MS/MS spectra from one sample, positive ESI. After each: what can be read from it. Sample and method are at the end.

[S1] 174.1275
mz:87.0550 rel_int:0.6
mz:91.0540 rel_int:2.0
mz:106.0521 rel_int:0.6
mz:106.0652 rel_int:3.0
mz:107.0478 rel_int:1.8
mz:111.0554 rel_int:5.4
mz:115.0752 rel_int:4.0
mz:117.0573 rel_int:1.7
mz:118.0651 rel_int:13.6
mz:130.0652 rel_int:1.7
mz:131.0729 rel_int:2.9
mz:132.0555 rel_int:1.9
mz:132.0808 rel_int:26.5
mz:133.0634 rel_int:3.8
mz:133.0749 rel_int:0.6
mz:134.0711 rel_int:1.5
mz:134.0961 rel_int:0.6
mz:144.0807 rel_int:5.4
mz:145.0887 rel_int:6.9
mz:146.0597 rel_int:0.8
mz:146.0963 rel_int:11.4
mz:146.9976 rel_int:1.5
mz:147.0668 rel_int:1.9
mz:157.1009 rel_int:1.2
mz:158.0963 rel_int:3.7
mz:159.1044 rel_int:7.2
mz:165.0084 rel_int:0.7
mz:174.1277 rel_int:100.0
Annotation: Tentatively 2,2,4-Trimethyl-1,2-dihydroquinoline, CC1=CC(C)(C)Nc2ccccc21 (C12H15N, [M+H]+). (p = 0.58). RT 241 s.
Chance of each structure for C12H15N [M+H]+: 2,2,4-Trimethyl-1,2-dihydroquinoline, CC1=CC(C)(C)Nc2ccccc21 0.58 | not listed 0.42
Annotated peaks: 174.1277 = C12H16N+ (precursor) | 159.1044 = C11H13N+• | 158.0963 = C11H12N+ (CH4 lost) | 157.1009 = C12H13+ (NH3 lost) | 146.0963 = C10H12N+ (C2H4 lost) | 145.0887 = C10H11N+• | 144.0807 = C10H10N+ (C2H6 lost) | 132.0808 = C9H10N+ (C3H6 lost) | 131.0729 = C9H9N+• | 130.0652 = C9H8N+ (C3H8 lost) | 118.0651 = C8H8N+ (C4H8 lost) | 106.0652 = C7H8N+ (C5H8 lost) | 91.0540 = C7H7+ (C5H9N lost)

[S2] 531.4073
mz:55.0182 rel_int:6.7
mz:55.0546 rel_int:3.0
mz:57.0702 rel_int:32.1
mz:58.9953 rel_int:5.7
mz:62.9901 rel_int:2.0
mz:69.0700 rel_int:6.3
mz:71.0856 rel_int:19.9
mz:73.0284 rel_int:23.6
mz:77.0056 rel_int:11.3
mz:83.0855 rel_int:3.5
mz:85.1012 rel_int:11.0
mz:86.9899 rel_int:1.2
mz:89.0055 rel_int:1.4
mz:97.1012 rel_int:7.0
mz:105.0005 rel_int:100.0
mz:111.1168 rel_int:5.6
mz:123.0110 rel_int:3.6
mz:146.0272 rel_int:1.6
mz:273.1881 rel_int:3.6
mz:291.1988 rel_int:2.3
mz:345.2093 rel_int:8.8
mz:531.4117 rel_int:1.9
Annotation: [M+H]+ of C30H58O5S; probably CCCCCCCCCCCCOC(=O)CCSCCC(=O)OCCCCCCC(O)CCCCC or a near isomer. Likely class: Carboxylic acids and derivatives. (p = 0.87). RT 225 s.
Chance of each structure for C30H58O5S [M+H]+: Didodecyl 3,3'-sulphinylbispropionate, CCCCCCCCCCCCOC(=O)CC[S+]([O-])CCC(=O)OCCCCCCCCCCCC 0.30 | CCCCCCCCCCCCOC(=O)CCSCCC(=O)OCCCCCCC(O)CCCCC 0.05 | CCCCCCCCCCCCOC(=O)CCSCC(O)C(=O)OCCCCCCCCCCCC 0.04 | CC(C)CCCCCCCCCOC(=O)CC[S+]([O-])CCC(=O)OCCCCCCCCCC(C)C (in silico) 0.03 | CCCCCCCCCCCCOC(=O)CCSCCC(=O)OCCCCCCCCCCCCO (in silico) 0.03 | not listed 0.55
Annotated peaks: 531.4117 = C30H59O5S+ (precursor) | 345.2093 = C18H33O4S+ | 111.1168 = C8H15+ | 105.0005 = C3H5O2S+ | 97.1012 = C7H13+ | 85.1012 = C6H13+ | 77.0056 = C2H5OS+ | 73.0284 = C3H5O2+ | 71.0856 = C5H11+ | 69.0700 = C5H9+ | 58.9953 = C2H3S+ | 57.0702 = C4H9+ | 55.0182 = C3H3O+

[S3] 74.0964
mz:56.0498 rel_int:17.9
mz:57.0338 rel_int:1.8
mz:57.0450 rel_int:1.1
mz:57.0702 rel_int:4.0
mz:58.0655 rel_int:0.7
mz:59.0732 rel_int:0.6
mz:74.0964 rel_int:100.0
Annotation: Tentative composition C4H12N+. May be an in-source fragment. RT 237 s.

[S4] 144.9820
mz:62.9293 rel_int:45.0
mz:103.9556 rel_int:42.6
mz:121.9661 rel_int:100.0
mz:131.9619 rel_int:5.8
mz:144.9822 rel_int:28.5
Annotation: Likely inorganic or metal-containing ion. (p = 0.80). RT 223 s.

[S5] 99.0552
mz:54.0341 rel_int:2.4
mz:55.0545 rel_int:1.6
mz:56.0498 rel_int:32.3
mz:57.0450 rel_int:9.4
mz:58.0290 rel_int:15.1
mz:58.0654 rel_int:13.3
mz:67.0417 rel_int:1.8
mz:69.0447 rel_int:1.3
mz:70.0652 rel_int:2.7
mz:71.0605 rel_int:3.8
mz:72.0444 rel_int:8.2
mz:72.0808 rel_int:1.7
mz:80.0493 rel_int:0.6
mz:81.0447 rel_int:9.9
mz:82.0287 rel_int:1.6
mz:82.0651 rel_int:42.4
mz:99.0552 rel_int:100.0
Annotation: Composition C4H7N2O+; not identified further. (p = 1.00). RT 222 s.
Annotated peaks: 99.0552 = C4H7N2O+ (precursor) | 81.0447 = C4H5N2+ (H2O lost) | 72.0444 = C3H6NO+ (HCN lost) | 71.0605 = C3H7N2+ (CO lost) | 58.0290 = C2H4NO+ (C2H3N lost) | 57.0450 = C2H5N2+ (C2H2O lost) | 56.0498 = C3H6N+ (HNCO lost) | 54.0341 = C3H4N+ (CH3NO lost)

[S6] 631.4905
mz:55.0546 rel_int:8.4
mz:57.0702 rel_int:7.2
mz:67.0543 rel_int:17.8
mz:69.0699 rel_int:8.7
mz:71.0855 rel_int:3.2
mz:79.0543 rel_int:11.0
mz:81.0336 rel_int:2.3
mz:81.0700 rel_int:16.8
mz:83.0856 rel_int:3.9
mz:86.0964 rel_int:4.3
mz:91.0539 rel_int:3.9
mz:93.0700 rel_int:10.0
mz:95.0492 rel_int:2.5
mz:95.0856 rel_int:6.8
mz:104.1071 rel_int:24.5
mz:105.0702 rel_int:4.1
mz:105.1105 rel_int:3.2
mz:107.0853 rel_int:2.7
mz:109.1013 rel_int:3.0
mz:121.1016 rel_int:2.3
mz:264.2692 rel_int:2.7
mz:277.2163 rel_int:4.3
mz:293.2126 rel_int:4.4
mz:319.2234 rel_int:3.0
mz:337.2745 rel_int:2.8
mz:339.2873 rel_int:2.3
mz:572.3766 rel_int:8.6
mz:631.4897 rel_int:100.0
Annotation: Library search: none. Candidate ion formulas, none certain: C34H67N2O8+ (score 0.12, explains 91%). By mass alone: 121.1016 C9H13+, 109.1013 C8H13+, 107.0853 C8H11+, 105.0702 C8H9+, 104.1071 C5H14NO+, 95.0856 C7H11+, 95.0492 C6H7O+, 93.0700 C7H9+, 91.0539 C7H7+, 86.0964 C5H12N+, 83.0856 C6H11+, 81.0700 C6H9+, 81.0336 C5H5O+, 79.0543 C6H7+, 71.0855 C5H11+, 69.0699 C5H9+, 67.0543 C5H7+, 57.0702 C4H9+, 55.0546 C4H7+. Often a marker: 104.1071 (choline), 91.0539 (benzyl or tropylium), 86.0964 (leucine or isoleucine immonium); isomers are possible. RT 227 s.

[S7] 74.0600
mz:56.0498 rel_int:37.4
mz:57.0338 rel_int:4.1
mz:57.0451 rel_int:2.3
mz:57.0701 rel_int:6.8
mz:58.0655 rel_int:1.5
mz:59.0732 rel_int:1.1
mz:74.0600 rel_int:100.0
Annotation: C3H8NO+; most likely C3H7NO as [M+H]+. No structure assigned. (p = 0.93). RT 234 s.
Chance of each structure for C3H7NO [M+H]+: Aminoacetone, CC(=O)CN 0.42 | Acetone oxime, CC(C)=NO 0.06 | N-Methylacetamide, CNC(C)=O 0.03 | 3-Aminopropanal, NCCC=O 0.03 | not listed 0.46
Annotated peaks: 74.0600 = C3H8NO+ (precursor) | 57.0338 = C3H5O+ (NH3 lost) | 56.0498 = C3H6N+ (H2O lost)

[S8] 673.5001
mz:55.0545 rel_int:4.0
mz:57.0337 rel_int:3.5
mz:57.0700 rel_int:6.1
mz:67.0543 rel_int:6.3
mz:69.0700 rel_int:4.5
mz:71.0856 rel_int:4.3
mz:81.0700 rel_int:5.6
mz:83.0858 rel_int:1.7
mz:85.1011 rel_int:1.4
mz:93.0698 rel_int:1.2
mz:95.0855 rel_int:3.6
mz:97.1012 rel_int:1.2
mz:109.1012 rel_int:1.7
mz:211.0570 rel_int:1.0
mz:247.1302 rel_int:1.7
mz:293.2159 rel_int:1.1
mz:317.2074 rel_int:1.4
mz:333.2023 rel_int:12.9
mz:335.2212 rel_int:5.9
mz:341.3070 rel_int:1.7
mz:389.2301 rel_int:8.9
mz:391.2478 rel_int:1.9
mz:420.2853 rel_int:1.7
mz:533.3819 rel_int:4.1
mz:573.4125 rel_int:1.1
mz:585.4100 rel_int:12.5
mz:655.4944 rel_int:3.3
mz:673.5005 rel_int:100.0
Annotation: Tentative composition C39H70NaO7+. RT 232 s.
Annotated peaks: 673.5005 = C39H70NaO7+ (precursor) | 573.4125 = C33H58NaO6+ | 391.2478 = C23H35O5+ | 389.2301 = C21H34NaO5+ | 335.2212 = C20H31O4+ | 333.2023 = C18H30NaO4+ | 317.2074 = C18H30NaO3+ | 247.1302 = C13H20NaO3+ | 211.0570 = C8H12NaO5+ | 109.1012 = C8H13+ | 97.1012 = C7H13+ | 95.0855 = C7H11+ | 93.0698 = C7H9+ | 85.1011 = C6H13+ | 83.0858 = C6H11+ | 81.0700 = C6H9+ | 71.0856 = C5H11+ | 69.0700 = C5H9+ | 67.0543 = C5H7+ | 57.0700 = C4H9+ | 57.0337 = C3H5O+ | 55.0545 = C4H7+

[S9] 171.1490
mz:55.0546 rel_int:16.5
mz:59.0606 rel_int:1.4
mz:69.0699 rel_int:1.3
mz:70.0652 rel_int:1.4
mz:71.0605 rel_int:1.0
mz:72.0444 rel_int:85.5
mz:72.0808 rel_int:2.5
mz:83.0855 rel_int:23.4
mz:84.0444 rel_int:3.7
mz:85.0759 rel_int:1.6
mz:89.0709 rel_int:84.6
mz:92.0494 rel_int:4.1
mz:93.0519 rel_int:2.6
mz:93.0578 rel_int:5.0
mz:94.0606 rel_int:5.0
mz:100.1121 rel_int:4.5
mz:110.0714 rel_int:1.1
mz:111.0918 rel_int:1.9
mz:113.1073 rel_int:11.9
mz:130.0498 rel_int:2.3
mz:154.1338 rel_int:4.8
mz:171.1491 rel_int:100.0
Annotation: C9H19N2O+; most likely C9H18N2O as [M+H]+. No structure assigned. (p = 0.89). RT 230 s.
Chance of each structure for C9H18N2O [M+H]+: 3-Cyclohexyl-1,1-dimethylurea, CN(C)C(=O)NC1CCCCC1 0.28 | not listed 0.72
Annotated peaks: 171.1491 = C9H19N2O+ (precursor) | 113.1073 = C6H13N2+ (C3H6O lost) | 100.1121 = C6H14N+ (C3H5NO lost) | 92.0494 = C6H6N+ (C3H13NO lost) | 89.0709 = C3H9N2O+ (C6H10 lost) | 84.0444 = C4H6NO+ (C5H13N lost) | 83.0855 = C6H11+ (C3H8N2O lost) | 72.0444 = C3H6NO+ (C6H13N lost) | 55.0546 = C4H7+

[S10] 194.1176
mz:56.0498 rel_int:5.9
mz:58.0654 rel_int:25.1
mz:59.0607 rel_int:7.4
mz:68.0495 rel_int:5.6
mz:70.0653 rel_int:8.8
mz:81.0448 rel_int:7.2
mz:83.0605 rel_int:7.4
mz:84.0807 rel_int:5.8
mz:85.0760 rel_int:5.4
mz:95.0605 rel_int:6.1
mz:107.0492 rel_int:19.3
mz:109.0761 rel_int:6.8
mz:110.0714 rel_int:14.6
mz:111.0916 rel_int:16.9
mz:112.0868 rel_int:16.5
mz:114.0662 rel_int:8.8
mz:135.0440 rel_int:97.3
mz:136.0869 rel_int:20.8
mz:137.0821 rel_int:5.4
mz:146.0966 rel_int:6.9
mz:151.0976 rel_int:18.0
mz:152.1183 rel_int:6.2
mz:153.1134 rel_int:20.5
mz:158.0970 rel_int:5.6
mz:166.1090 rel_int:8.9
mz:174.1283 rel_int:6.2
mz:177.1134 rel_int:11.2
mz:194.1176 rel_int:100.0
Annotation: C11H16NO2+; most likely C11H15NO2 as [M+H]+. No structure assigned. (p = 0.80). RT 237 s.
Annotated peaks: 194.1176 = C11H16NO2+ (precursor) | 158.0970 = C11H12N+ (2 H2O lost) | 146.0966 = C10H12N+ (CH4O2 lost) | 135.0440 = C8H7O2+ (C3H9N lost) | 107.0492 = C7H7O+ (C4H9NO lost) | 84.0807 = C5H10N+ | 70.0653 = C4H8N+ | 68.0495 = C4H6N+ | 58.0654 = C3H8N+ | 56.0498 = C3H6N+

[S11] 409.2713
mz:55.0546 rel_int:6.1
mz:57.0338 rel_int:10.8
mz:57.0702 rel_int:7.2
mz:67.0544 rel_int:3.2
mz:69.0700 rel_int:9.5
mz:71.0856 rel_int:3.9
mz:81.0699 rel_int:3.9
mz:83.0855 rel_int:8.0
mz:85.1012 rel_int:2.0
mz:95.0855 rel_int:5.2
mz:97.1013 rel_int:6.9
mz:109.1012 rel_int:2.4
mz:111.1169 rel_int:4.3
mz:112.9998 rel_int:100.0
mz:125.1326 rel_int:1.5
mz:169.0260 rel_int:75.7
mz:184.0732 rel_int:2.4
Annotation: C20H42O6P+; most likely C20H41O6P as [M+H]+. No structure assigned. (p = 0.90). RT 227 s.
Chance of each structure for C20H41O6P [M+H]+: CCCCCCCCCCCCCCCC1OCC(COP(=O)(O)OC)O1 (in silico) 0.19 | not listed 0.81
Annotated peaks: 169.0260 = C4H10O5P+ | 112.9998 = CH6O4P+ | 111.1169 = C8H15+ | 97.1013 = C7H13+ | 95.0855 = C7H11+ | 83.0855 = C6H11+ | 69.0700 = C5H9+ | 57.0702 = C4H9+ | 57.0338 = C3H5O+ | 55.0546 = C4H7+

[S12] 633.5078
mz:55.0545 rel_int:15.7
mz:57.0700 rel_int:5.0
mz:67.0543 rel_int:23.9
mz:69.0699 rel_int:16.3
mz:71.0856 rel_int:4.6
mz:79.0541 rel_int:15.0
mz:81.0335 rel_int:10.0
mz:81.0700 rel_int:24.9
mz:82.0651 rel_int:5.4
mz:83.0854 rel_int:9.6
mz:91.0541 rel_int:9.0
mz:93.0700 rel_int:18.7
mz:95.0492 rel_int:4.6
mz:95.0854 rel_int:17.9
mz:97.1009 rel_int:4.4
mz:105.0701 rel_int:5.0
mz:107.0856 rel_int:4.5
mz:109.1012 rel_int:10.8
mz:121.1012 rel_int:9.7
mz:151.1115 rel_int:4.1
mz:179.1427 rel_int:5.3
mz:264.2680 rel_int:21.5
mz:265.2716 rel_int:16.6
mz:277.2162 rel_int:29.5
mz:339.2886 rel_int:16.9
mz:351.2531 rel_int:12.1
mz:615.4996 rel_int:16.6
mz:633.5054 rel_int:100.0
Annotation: Tentative composition C39H69O6+. RT 234 s.
Annotated peaks: 633.5054 = C39H69O6+ (precursor) | 615.4996 = C39H67O5+ (H2O lost) | 351.2531 = C21H35O4+ | 339.2886 = C21H39O3+ | 277.2162 = C18H29O2+ | 179.1427 = C12H19O+ | 151.1115 = C10H15O+ | 121.1012 = C9H13+ | 109.1012 = C8H13+ | 107.0856 = C8H11+ | 105.0701 = C8H9+ | 97.1009 = C7H13+ | 95.0854 = C7H11+ | 95.0492 = C6H7O+ | 93.0700 = C7H9+ | 91.0541 = C7H7+ | 83.0854 = C6H11+ | 81.0700 = C6H9+ | 81.0335 = C5H5O+ | 79.0541 = C6H7+ | 71.0856 = C5H11+ | 69.0699 = C5H9+ | 67.0543 = C5H7+ | 57.0700 = C4H9+ | 55.0545 = C4H7+

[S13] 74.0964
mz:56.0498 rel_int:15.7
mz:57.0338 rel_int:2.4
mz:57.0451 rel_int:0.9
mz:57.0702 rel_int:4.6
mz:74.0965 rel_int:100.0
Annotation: Tentative composition C4H12N+. May be an in-source fragment. RT 224 s.

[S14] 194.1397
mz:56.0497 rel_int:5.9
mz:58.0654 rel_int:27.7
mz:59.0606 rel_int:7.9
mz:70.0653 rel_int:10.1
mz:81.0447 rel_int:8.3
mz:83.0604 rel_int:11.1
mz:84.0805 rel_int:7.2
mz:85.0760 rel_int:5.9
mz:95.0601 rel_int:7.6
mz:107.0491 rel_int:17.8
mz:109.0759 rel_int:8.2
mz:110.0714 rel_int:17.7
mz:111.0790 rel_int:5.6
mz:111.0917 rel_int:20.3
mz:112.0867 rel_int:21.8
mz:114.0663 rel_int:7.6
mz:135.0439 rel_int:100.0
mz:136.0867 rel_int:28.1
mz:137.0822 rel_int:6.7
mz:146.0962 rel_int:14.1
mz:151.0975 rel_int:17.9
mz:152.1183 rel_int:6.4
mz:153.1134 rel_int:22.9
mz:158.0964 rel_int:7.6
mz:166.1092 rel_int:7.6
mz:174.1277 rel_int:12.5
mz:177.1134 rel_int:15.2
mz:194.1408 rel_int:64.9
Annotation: Tentative composition C9H16N5+. (p = 0.83). RT 235 s.
Annotated peaks: 194.1408 = C9H16N5+ (precursor) | 166.1092 = C7H12N5+ (C2H4 lost) | 153.1134 = C7H13N4+ (C2H3N lost) | 152.1183 = C8H14N3+ (CH2N2 lost) | 151.0975 = C7H11N4+ (C2H5N lost) | 137.0822 = C6H9N4+ (C3H7N lost) | 136.0867 = C7H10N3+ (C2H6N2 lost) | 112.0867 = C5H10N3+ (C4H6N2 lost) | 111.0917 = C6H11N2+ (C3H5N3 lost) | 110.0714 = C5H8N3+ (C4H8N2 lost) | 109.0759 = C6H9N2+ (C3H7N3 lost) | 95.0601 = C5H7N2+ (C4H9N3 lost) | 85.0760 = C4H9N2+ | 84.0805 = C5H10N+ | 83.0604 = C4H7N2+ | 81.0447 = C4H5N2+ | 70.0653 = C4H8N+ | 59.0606 = C2H7N2+ | 58.0654 = C3H8N+ | 56.0497 = C3H6N+

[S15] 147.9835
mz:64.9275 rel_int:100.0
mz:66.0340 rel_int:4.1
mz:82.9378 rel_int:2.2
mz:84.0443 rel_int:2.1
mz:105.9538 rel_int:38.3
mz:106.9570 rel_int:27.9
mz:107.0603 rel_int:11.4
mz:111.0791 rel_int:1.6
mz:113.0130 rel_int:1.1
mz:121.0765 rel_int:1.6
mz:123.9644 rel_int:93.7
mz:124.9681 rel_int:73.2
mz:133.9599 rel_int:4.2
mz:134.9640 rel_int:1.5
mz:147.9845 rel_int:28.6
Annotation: Likely inorganic or metal-containing ion. (p = 0.80). RT 227 s.

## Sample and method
Source: Mus musculus
MS platform: Q Exactive
Preparation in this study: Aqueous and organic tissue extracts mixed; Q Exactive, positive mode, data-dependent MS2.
Run details: extract: aqueous and organic extracts mixed; material: oesophagus tissue; method: Q Exactive, positive mode, ddMS2
Study: Mice GIMap Oesophagus Positive
Accession: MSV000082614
